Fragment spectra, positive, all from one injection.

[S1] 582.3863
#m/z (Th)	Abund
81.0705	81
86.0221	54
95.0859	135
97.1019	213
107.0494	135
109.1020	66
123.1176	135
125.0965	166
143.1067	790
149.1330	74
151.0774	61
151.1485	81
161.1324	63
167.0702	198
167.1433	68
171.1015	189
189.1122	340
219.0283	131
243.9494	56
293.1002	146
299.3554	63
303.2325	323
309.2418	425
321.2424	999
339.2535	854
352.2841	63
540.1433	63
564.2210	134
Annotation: Low-mass fragments fit 167.1433 C11H19O+, 161.1324 C12H17+, 151.1485 C11H19+, 149.1330 C11H17+, 125.0965 C8H13O+, 123.1176 C9H15+, 109.1020 C8H13+, 107.0494 C7H7O+, 97.1019 C7H13+, 95.0859 C7H11+, 81.0705 C6H9+. No confident formula. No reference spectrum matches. RT = 5.2 min

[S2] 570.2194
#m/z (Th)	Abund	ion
58.0661	22
61.0291	22
85.0289	624	C4H5O2+
91.0547	784	C7H7+
97.0289	160	C5H5O2+
107.0495	999	C7H7O+
108.8487	24
109.0284	56	C6H5O2+
127.0391	305	C6H7O3+
145.0496	476	C6H9O4+
163.0604	134	C6H11O5+
566.3129	30
Annotation: Tentatively O=C(OCc1ccccc1)c1ccccc1OC1OC(COC2OC(CO)C(O)C(O)C2O)C(O)C(O)C1O or a related isomer (C26H32O13, [M+NH4]+). Confidence 0.52. RT = 5.2 min.
Candidates for C26H32O13 [M+NH4]+, with the chance of each: 0.18 O=C(OCc1ccccc1)c1ccccc1OC1OC(COC2OC(CO)C(O)C(O)C2O)C(O)C(O)C1O; 0.82 not listed

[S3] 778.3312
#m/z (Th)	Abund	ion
69.0342	64	C4H5O+
85.0290	67	C4H5O2+
99.0442	69	C5H7O2+
107.0495	999	C7H7O+
127.0394	95	C6H7O3+
157.0649	62	C11H9O+
159.0806	84	C11H11O+
161.0956	221	C11H13O+
163.1120	101	C11H15O+
179.1063	83	C11H15O2+
189.0914	127	C12H13O2+
197.0957	67	C14H13O+
205.0857	70	C12H13O3+
207.1014	63	C12H15O3+
213.0915	172	C14H13O2+
265.1219	86	C18H17O2+
267.1384	359	C18H19O2+
285.1491	101	C18H21O3+
295.1330	325	C19H19O3+
313.1437	98	C19H21O4+
333.1331	83	C18H21O6+
351.1433	182	C18H23O7+
373.1797	219	C25H25O3+
401.1773	114
429.1909	177	C24H29O7+
439.1765	70	C25H27O7+
457.1866	150	C25H29O8+
778.3220	78	precursor
Annotation: Ion C38H52NO16+, likely [M+NH4]+ of C38H48O16; structure open. A better scan would help confirm this. Confidence 0.82. RT = 5.2 min

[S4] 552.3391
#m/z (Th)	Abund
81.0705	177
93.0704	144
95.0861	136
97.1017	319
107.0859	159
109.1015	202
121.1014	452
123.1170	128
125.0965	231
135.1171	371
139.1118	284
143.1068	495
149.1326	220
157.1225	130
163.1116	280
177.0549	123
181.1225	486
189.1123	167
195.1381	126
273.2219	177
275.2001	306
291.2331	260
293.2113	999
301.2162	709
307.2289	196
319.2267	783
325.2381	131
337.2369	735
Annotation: Low-mass fragments fit 157.1225 C9H17O2+, 149.1326 C11H17+, 143.1068 C8H15O2+, 135.1171 C10H15+, 125.0965 C8H13O+, 123.1170 C9H15+, 121.1014 C9H13+, 109.1015 C8H13+, 107.0859 C8H11+, 97.1017 C7H13+, 95.0861 C7H11+, 93.0704 C7H9+, 81.0705 C6H9+. No confident formula. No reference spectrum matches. RT = 5.2 min

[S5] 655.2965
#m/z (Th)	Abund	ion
95.0495	23
95.0859	50	C7H11+
97.0288	35
107.0498	35
109.0286	21
109.1015	340	C8H13+
119.0856	178	C9H11+
121.0286	604	C7H5O2+
121.1015	61	C9H13+
123.0444	26
123.0808	41	C8H11O+
127.0392	40
133.1017	64	C10H13+
135.1169	451	C10H15+
137.0606	24
137.0962	51	C9H13O+
139.0390	136	C7H7O3+
139.1113	28
151.1121	22
151.1488	45	C11H19+
165.0910	23
175.1481	340	C13H19+
193.1589	540	C13H21O+
209.2594	23
211.1693	999	C13H23O2+
265.0703	186
283.0804	215
342.7041	24
Annotation: Ion formula probably C31H44N4NaO10+. Another ion of the same compound would help confirm this. Confidence 0.74. RT = 5.1 min

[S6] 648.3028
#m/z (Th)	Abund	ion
86.0605	28
127.0391	14
130.0503	30
145.0283	29
177.0547	999	C10H9O3+
189.1275	40	C13H17O+
203.0705	59	C12H11O3+
207.1380	16
209.0594	10
213.0906	14
217.0861	12
230.1022	33
241.0859	183	C15H13O3+
259.0965	141	C15H15O4+
277.1069	38
280.1182	33
322.1292	15
370.1290	14
388.1400	38
406.1496	108	C20H24NO8+
424.1602	47	C20H26NO9+
Annotation: Ion formula probably C33H46NO12+. Confidence 0.84. RT = 5.2 min

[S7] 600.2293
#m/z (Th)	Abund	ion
57.0709	39
58.0659	65	C3H8N+
123.0443	65	C7H7O2+
137.0599	59	C8H9O2+
139.0390	96	C7H7O3+
163.0391	15
165.0546	47	C9H9O3+
167.0340	64	C8H7O4+
177.0549	15
181.0497	18
185.0446	292	C8H9O5+
191.0340	14
195.1017	618	C11H15O3+
196.9598	12
237.1122	999	C13H17O4+
281.7058	10
311.1140	13
329.0653	26
347.0755	12
600.2253	55	precursor
Annotation: Ion formula probably C27H38NO14+. A better scan would help confirm this. Confidence 0.80. RT = 5.2 min

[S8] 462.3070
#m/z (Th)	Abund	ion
71.0498	96	C4H7O+
81.0705	70	C6H9+
93.0705	58	C7H9+
95.0861	91	C7H11+
105.0705	58	C8H9+
107.0496	55	C7H7O+
107.0861	72	C8H11+
109.1015	74	C8H13+
121.1011	107	C9H13+
125.0964	197	C8H13O+
127.0395	50	C6H7O3+
127.1120	58	C8H15O+
133.1014	358	C10H13+
143.1066	489	C8H15O2+
145.1014	82	C11H13+
147.1167	118	C11H15+
149.1325	162	C11H17+
151.1119	69	C10H15O+
159.1166	74	C12H15+
161.1322	62	C12H17+
167.0706	113	C9H11O3+
167.1432	999	C11H19O+
193.0853	74	C11H13O3+
201.1641	167	C15H21+
209.0802	140	C11H13O4+
219.1743	823	C15H23O+
237.1839	201	C15H25O2+
265.1436	74
Annotation: Ion C23H44NO8+, likely [M+NH4]+ of C23H40O8; structure open. Confidence 0.80. RT = 5.1 min

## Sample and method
Sample origin: Nandina domestica
Acquired on: Orbitrap Fusion
Study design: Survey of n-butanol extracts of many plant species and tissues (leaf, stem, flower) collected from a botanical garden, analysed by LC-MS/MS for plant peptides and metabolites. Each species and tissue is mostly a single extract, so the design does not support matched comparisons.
Material: leaf
Setting: botanical garden, adult live plants
Data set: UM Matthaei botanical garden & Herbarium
